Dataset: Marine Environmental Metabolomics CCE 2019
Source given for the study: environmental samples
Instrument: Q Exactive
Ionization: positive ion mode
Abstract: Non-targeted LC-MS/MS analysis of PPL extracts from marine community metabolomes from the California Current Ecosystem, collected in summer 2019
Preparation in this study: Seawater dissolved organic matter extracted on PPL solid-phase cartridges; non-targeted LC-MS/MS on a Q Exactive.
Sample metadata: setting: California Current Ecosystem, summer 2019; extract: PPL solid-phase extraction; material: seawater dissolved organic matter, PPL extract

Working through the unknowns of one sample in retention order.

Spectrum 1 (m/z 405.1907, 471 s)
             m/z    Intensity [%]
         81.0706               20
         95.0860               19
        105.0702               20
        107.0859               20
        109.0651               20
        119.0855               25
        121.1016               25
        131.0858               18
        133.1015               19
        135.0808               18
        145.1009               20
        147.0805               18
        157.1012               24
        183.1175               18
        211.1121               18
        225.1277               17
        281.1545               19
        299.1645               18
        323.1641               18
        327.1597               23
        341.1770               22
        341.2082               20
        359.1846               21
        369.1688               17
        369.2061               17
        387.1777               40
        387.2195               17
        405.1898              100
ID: Likely formula C22H28O7 ([M+H]+, ion C22H29O7+). Estimated probability 0.71.
Peaks:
405.1898 = C22H29O7+ (precursor)
327.1597 = C20H23O4+
299.1645 = C19H23O3+
281.1545 = C19H21O2+
225.1277 = C16H17O+
211.1121 = C15H15O+
183.1175 = C14H15+
147.0805 = C10H11O+
135.0808 = C9H11O+
131.0858 = C10H11+
121.1016 = C9H13+
119.0855 = C9H11+
109.0651 = C7H9O+
107.0859 = C8H11+
105.0702 = C8H9+
95.0860 = C7H11+
81.0706 = C6H9+

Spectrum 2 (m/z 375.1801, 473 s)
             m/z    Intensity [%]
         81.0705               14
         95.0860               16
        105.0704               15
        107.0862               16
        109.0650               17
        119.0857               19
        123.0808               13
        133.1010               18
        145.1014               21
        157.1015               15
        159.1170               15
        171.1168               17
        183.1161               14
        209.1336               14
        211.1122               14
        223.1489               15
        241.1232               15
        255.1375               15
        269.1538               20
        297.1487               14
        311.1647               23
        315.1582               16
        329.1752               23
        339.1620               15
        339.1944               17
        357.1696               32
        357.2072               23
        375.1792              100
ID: The ion is C21H27O6+. Estimated probability 1.00.
Peaks:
375.1792 = C21H27O6+ (precursor)
329.1752 = C20H25O4+
311.1647 = C20H23O3+
297.1487 = C19H21O3+
269.1538 = C18H21O2+
241.1232 = C16H17O2+
223.1489 = C17H19+
211.1122 = C15H15O+
209.1336 = C16H17+
171.1168 = C13H15+
159.1170 = C12H15+
123.0808 = C8H11O+
119.0857 = C9H11+
109.0650 = C7H9O+
107.0862 = C8H11+
105.0704 = C8H9+
95.0860 = C7H11+
81.0705 = C6H9+

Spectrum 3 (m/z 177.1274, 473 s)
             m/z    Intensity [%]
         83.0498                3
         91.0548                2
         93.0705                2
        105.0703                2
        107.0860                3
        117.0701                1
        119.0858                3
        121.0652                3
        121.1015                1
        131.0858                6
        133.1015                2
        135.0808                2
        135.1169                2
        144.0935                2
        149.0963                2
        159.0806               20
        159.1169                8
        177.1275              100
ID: The ion is C12H17O+. Estimated probability 1.00.
Peaks:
177.1275 = C12H17O+ (precursor)
159.1169 = C12H15+
149.0963 = C10H13O+
135.1169 = C10H15+
135.0808 = C9H11O+
131.0858 = C10H11+
121.1015 = C9H13+
121.0652 = C8H9O+
119.0858 = C9H11+
117.0701 = C9H9+
107.0860 = C8H11+
105.0703 = C8H9+
93.0705 = C7H9+
91.0548 = C7H7+
83.0498 = C5H7O+

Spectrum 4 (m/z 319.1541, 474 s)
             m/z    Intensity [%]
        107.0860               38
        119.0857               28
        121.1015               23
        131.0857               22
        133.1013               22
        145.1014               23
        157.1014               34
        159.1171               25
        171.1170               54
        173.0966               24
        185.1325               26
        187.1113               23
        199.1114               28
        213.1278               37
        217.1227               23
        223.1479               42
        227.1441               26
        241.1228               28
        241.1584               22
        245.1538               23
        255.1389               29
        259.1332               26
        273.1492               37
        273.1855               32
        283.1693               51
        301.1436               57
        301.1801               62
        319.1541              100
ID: The ion is C18H23O5+. Estimated probability 1.00.
Peaks:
319.1541 = C18H23O5+ (precursor)
301.1436 = C18H21O4+
273.1492 = C17H21O3+
259.1332 = C16H19O3+
255.1389 = C17H19O2+
245.1538 = C16H21O2+
241.1228 = C16H17O2+
227.1441 = C16H19O+
223.1479 = C17H19+
217.1227 = C14H17O2+
213.1278 = C15H17O+
199.1114 = C14H15O+
185.1325 = C14H17+
171.1170 = C13H15+
159.1171 = C12H15+
131.0857 = C10H11+
121.1015 = C9H13+
119.0857 = C9H11+
107.0860 = C8H11+

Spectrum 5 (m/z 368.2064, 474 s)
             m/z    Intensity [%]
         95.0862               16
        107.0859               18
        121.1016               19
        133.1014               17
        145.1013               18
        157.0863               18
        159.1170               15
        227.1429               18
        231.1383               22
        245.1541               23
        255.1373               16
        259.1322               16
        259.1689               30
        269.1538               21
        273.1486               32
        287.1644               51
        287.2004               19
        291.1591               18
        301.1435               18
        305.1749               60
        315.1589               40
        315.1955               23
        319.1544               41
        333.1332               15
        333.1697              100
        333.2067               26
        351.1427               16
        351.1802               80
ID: Likely formula C19H26O6 ([M+NH4]+, ion C19H30NO6+). Estimated probability 0.97.
Peaks:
319.1544 = C18H23O5+
305.1749 = C18H25O4+
301.1435 = C18H21O4+
291.1591 = C17H23O4+
287.1644 = C18H23O3+
273.1486 = C17H21O3+
269.1538 = C18H21O2+
245.1541 = C16H21O2+
231.1383 = C15H19O2+
227.1429 = C16H19O+
159.1170 = C12H15+
121.1016 = C9H13+
107.0859 = C8H11+
95.0862 = C7H11+

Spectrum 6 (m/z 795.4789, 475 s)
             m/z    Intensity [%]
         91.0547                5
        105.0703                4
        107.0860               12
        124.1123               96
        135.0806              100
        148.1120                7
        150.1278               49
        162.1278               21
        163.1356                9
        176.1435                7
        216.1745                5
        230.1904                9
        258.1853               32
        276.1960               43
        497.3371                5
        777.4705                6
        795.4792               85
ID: Low-mass fragments fit 162.1278 C11H16N+, 150.1278 C10H16N+, 135.0806 C9H11O+, 124.1123 C8H14N+, 107.0860 C8H11+. Formula: undetermined. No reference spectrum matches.

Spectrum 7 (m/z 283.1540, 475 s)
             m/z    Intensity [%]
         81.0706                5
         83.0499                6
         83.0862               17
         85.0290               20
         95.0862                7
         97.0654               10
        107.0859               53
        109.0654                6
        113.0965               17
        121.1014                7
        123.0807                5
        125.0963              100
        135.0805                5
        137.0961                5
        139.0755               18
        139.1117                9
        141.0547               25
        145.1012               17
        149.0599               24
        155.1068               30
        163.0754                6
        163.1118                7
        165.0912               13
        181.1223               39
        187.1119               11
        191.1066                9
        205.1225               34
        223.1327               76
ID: Likely formula C15H22O5 ([M+H]+, ion C15H23O5+). Estimated probability 0.87.
Peaks:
223.1327 = C13H19O3+
205.1225 = C13H17O2+
191.1066 = C12H15O2+
187.1119 = C13H15O+
181.1223 = C11H17O2+
165.0912 = C10H13O2+
163.1118 = C11H15O+
163.0754 = C10H11O2+
155.1068 = C9H15O2+
149.0599 = C9H9O2+
141.0547 = C7H9O3+
139.1117 = C9H15O+
139.0755 = C8H11O2+
137.0961 = C9H13O+
135.0805 = C9H11O+
125.0963 = C8H13O+
123.0807 = C8H11O+
121.1014 = C9H13+
113.0965 = C7H13O+
109.0654 = C7H9O+
107.0859 = C8H11+
97.0654 = C6H9O+
95.0862 = C7H11+
85.0290 = C4H5O2+
83.0862 = C6H11+
83.0499 = C5H7O+
81.0706 = C6H9+

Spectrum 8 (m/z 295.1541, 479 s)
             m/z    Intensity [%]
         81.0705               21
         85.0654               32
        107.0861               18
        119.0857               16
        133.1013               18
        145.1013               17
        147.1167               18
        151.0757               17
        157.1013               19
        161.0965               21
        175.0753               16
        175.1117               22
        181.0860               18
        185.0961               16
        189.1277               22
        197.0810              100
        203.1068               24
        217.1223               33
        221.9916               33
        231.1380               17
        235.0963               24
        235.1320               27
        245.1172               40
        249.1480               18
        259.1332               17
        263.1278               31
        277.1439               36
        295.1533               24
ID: Likely formula C16H22O5 ([M+H]+, ion C16H23O5+). Estimated probability 0.79.
Peaks:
295.1533 = C16H23O5+ (precursor)
277.1439 = C16H21O4+
263.1278 = C15H19O4+
259.1332 = C16H19O3+
245.1172 = C15H17O3+
235.0963 = C13H15O4+
231.1380 = C15H19O2+
217.1223 = C14H17O2+
203.1068 = C13H15O2+
197.0810 = C10H13O4+
189.1277 = C13H17O+
185.0961 = C13H13O+
181.0860 = C10H13O3+
175.1117 = C12H15O+
175.0753 = C11H11O2+
161.0965 = C11H13O+
151.0757 = C9H11O2+
147.1167 = C11H15+
119.0857 = C9H11+
107.0861 = C8H11+
85.0654 = C5H9O+
81.0705 = C6H9+
Candidates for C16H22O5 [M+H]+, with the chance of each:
COC1=C(OC)C(=O)C(CC=C(C)CCCO)=C(C)C1=O 0.21
something else 0.79

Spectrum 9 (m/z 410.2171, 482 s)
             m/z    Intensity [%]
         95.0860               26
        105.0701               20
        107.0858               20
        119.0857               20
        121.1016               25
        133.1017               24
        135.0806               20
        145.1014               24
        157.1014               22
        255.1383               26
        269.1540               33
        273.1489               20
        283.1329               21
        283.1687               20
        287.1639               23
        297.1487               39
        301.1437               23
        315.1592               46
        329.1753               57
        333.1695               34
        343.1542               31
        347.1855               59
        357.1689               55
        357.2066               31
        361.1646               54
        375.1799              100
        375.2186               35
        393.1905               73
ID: Likely formula C21H28O7 ([M+NH4]+, ion C21H32NO7+). Estimated probability 0.96.
Peaks:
347.1855 = C20H27O5+
343.1542 = C20H23O5+
329.1753 = C20H25O4+
315.1592 = C19H23O4+
301.1437 = C18H21O4+
297.1487 = C19H21O3+
283.1329 = C18H19O3+
273.1489 = C17H21O3+
269.1540 = C18H21O2+
135.0806 = C9H11O+
121.1016 = C9H13+
119.0857 = C9H11+
107.0858 = C8H11+
105.0701 = C8H9+
95.0860 = C7H11+

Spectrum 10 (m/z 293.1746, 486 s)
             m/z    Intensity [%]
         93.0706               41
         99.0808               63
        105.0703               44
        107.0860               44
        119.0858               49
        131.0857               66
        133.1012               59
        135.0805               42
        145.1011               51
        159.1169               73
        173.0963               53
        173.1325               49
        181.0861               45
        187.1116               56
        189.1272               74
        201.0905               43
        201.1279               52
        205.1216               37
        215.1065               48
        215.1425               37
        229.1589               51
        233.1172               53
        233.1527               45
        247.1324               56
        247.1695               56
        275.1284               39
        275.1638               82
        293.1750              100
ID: The ion is C17H25O4+. Estimated probability 1.00.
Peaks:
293.1750 = C17H25O4+ (precursor)
247.1695 = C16H23O2+
233.1172 = C14H17O3+
229.1589 = C16H21O+
215.1065 = C14H15O2+
201.1279 = C14H17O+
189.1272 = C13H17O+
187.1116 = C13H15O+
181.0861 = C10H13O3+
173.1325 = C13H17+
159.1169 = C12H15+
135.0805 = C9H11O+
131.0857 = C10H11+
119.0858 = C9H11+
107.0860 = C8H11+
105.0703 = C8H9+
99.0808 = C6H11O+
93.0706 = C7H9+

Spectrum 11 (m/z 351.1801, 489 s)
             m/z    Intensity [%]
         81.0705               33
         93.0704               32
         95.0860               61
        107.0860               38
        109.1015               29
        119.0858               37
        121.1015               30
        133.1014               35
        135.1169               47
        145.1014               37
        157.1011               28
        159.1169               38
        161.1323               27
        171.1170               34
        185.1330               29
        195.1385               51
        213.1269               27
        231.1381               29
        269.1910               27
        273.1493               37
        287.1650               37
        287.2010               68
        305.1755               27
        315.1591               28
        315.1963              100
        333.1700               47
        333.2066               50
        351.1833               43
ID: Likely formula C19H26O6 ([M+H]+, ion C19H27O6+). Estimated probability 0.85.
Peaks:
351.1833 = C19H27O6+ (precursor)
333.1700 = C19H25O5+
315.1591 = C19H23O4+
305.1755 = C18H25O4+
287.1650 = C18H23O3+
273.1493 = C17H21O3+
231.1381 = C15H19O2+
195.1385 = C12H19O2+
185.1330 = C14H17+
171.1170 = C13H15+
161.1323 = C12H17+
159.1169 = C12H15+
135.1169 = C10H15+
121.1015 = C9H13+
119.0858 = C9H11+
109.1015 = C8H13+
107.0860 = C8H11+
95.0860 = C7H11+
93.0704 = C7H9+
81.0705 = C6H9+

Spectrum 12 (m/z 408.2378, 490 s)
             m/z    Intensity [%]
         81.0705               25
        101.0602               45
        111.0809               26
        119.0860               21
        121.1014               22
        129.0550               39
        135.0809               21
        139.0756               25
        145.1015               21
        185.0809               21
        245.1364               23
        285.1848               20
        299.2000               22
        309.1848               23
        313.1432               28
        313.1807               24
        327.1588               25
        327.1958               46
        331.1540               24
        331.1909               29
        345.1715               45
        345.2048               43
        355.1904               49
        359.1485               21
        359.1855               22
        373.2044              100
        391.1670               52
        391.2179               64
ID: Likely formula C22H30O6 ([M+NH4]+, ion C22H34NO6+). Estimated probability 0.92.
Peaks:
359.1855 = C21H27O5+
345.1715 = C20H25O5+
331.1909 = C20H27O4+
327.1958 = C21H27O3+
313.1807 = C20H25O3+
185.0809 = C9H13O4+
139.0756 = C8H11O2+
135.0809 = C9H11O+
129.0550 = C6H9O3+
121.1014 = C9H13+
119.0860 = C9H11+
111.0809 = C7H11O+
101.0602 = C5H9O2+
81.0705 = C6H9+

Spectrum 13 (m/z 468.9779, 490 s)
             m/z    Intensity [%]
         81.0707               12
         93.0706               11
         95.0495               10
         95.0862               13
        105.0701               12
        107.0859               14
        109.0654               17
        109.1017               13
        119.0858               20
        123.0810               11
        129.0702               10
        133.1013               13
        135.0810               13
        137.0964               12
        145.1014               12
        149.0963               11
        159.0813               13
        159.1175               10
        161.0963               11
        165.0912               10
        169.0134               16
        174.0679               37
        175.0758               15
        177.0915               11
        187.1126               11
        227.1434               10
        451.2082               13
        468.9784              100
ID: Low-mass fragments fit 161.0963 C11H13O+, 159.1175 C12H15+, 149.0963 C10H13O+, 137.0964 C9H13O+, 135.0810 C9H11O+, 129.0702 C10H9+, 123.0810 C8H11O+, 119.0858 C9H11+, 109.1017 C8H13+, 109.0654 C7H9O+, 107.0859 C8H11+, 105.0701 C8H9+, 95.0862 C7H11+, 95.0495 C6H7O+, 93.0706 C7H9+. Formula: undetermined. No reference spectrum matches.

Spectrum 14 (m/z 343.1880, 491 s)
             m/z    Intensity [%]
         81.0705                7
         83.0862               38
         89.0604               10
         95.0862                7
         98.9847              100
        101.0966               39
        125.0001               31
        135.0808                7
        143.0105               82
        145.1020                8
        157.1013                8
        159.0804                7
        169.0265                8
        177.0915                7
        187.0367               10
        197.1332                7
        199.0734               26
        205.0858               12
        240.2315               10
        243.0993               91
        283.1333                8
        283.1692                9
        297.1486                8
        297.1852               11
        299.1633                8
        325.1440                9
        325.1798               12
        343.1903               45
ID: [M+H]+ of C14H31O7P; best candidate, uncertain: bis(2-butoxyethyl) 2-hydroxyethyl phosphate, CCCCOCCOP(=O)(OCCO)OCCOCCCC. Class: Organic phosphoric acids and derivatives. Estimated probability 0.60.
Peaks:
343.1903 = C14H32O7P+ (precursor)
299.1633 = C12H28O6P+
243.0993 = C8H20O6P+
199.0734 = C6H16O5P+
187.0367 = C4H12O6P+
177.0915 = C11H13O2+
169.0265 = C4H10O5P+
159.0804 = C11H11O+
143.0105 = C2H8O5P+
135.0808 = C9H11O+
125.0001 = C2H6O4P+
101.0966 = C6H13O+
98.9847 = H4O4P+
95.0862 = C7H11+
89.0604 = C4H9O2+
83.0862 = C6H11+
81.0705 = C6H9+
Candidates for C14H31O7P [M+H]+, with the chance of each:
bis(2-butoxyethyl) 2-hydroxyethyl phosphate, CCCCOCCOP(=O)(OCCO)OCCOCCCC 0.60
CCCCOCCOCCOP(=O)(O)OCCOCCCC (in silico) 0.05
something else 0.35

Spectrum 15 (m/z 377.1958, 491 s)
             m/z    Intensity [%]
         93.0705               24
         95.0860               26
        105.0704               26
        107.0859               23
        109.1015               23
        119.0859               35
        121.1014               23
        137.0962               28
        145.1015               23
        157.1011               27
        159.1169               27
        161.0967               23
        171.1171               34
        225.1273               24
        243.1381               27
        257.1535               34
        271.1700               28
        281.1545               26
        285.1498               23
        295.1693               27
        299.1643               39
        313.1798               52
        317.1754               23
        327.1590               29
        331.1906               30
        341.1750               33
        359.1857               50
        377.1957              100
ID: Likely formula C21H28O6 ([M+H]+, ion C21H29O6+). Class: Prenol lipids. Estimated probability 0.83.
Peaks:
377.1957 = C21H29O6+ (precursor)
359.1857 = C21H27O5+
341.1750 = C21H25O4+
331.1906 = C20H27O4+
317.1754 = C19H25O4+
299.1643 = C19H23O3+
295.1693 = C20H23O2+
285.1498 = C18H21O3+
281.1545 = C19H21O2+
271.1700 = C18H23O2+
257.1535 = C17H21O2+
243.1381 = C16H19O2+
225.1273 = C16H17O+
171.1171 = C13H15+
161.0967 = C11H13O+
159.1169 = C12H15+
137.0962 = C9H13O+
121.1014 = C9H13+
119.0859 = C9H11+
109.1015 = C8H13+
107.0859 = C8H11+
105.0704 = C8H9+
95.0860 = C7H11+
93.0705 = C7H9+

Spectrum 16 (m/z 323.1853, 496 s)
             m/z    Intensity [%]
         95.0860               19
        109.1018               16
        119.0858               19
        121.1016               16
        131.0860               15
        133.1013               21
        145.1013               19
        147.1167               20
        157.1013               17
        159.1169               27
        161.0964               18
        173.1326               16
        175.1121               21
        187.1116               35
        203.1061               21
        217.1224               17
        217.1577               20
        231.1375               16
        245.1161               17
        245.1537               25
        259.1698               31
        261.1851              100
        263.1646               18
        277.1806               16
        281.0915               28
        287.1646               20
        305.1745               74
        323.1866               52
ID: Likely formula C18H26O5 ([M+H]+, ion C18H27O5+). Estimated probability 0.83.
Peaks:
323.1866 = C18H27O5+ (precursor)
287.1646 = C18H23O3+
277.1806 = C17H25O3+
263.1646 = C16H23O3+
261.1851 = C17H25O2+
259.1698 = C17H23O2+
245.1537 = C16H21O2+
217.1224 = C14H17O2+
187.1116 = C13H15O+
175.1121 = C12H15O+
173.1326 = C13H17+
161.0964 = C11H13O+
159.1169 = C12H15+
147.1167 = C11H15+
131.0860 = C10H11+
121.1016 = C9H13+
119.0858 = C9H11+
109.1018 = C8H13+
95.0860 = C7H11+

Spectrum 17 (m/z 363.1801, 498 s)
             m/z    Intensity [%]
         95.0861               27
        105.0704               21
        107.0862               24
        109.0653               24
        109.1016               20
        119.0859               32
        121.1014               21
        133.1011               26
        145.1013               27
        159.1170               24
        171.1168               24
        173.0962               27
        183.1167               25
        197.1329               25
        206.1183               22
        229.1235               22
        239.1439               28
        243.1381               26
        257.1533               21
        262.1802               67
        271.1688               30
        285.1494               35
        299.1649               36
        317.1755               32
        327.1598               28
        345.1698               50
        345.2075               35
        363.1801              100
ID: Likely formula C20H26O6 ([M+H]+, ion C20H27O6+). Estimated probability 0.83.
Peaks:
363.1801 = C20H27O6+ (precursor)
345.1698 = C20H25O5+
327.1598 = C20H23O4+
317.1755 = C19H25O4+
299.1649 = C19H23O3+
285.1494 = C18H21O3+
243.1381 = C16H19O2+
239.1439 = C17H19O+
229.1235 = C15H17O2+
197.1329 = C15H17+
183.1167 = C14H15+
171.1168 = C13H15+
159.1170 = C12H15+
121.1014 = C9H13+
119.0859 = C9H11+
109.1016 = C8H13+
109.0653 = C7H9O+
107.0862 = C8H11+
105.0704 = C8H9+
95.0861 = C7H11+

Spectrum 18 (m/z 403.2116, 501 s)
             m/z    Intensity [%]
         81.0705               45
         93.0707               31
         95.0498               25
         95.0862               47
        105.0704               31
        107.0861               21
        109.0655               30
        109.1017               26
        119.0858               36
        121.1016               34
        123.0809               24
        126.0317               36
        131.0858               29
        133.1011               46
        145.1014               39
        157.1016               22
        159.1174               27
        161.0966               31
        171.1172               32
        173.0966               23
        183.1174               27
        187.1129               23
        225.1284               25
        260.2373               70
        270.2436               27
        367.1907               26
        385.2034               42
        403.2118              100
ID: The ion is C23H31O6+. Estimated probability 0.96.
Peaks:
403.2118 = C23H31O6+ (precursor)
367.1907 = C23H27O4+
225.1284 = C16H17O+
187.1129 = C13H15O+
183.1174 = C14H15+
171.1172 = C13H15+
161.0966 = C11H13O+
159.1174 = C12H15+
131.0858 = C10H11+
126.0317 = C6H6O3+•
123.0809 = C8H11O+
121.1016 = C9H13+
119.0858 = C9H11+
109.1017 = C8H13+
109.0655 = C7H9O+
107.0861 = C8H11+
105.0704 = C8H9+
95.0862 = C7H11+
95.0498 = C6H7O+
93.0707 = C7H9+
81.0705 = C6H9+

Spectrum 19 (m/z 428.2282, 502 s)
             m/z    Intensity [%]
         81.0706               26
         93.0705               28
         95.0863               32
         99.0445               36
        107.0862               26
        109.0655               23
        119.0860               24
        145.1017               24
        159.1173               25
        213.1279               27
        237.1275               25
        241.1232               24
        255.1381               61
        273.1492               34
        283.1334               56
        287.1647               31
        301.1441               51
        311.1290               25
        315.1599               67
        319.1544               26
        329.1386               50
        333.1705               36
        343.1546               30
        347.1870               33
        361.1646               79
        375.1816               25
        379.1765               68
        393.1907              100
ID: Likely formula C21H30O8 ([M+NH4]+, ion C21H34NO8+). Estimated probability 0.96.
Peaks:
379.1765 = C20H27O7+
375.1816 = C21H27O6+
347.1870 = C20H27O5+
343.1546 = C20H23O5+
333.1705 = C19H25O5+
329.1386 = C19H21O5+
319.1544 = C18H23O5+
315.1599 = C19H23O4+
311.1290 = C19H19O4+
301.1441 = C18H21O4+
287.1647 = C18H23O3+
283.1334 = C18H19O3+
213.1279 = C15H17O+
159.1173 = C12H15+
119.0860 = C9H11+
109.0655 = C7H9O+
107.0862 = C8H11+
99.0445 = C5H7O2+
95.0863 = C7H11+
93.0705 = C7H9+
81.0706 = C6H9+
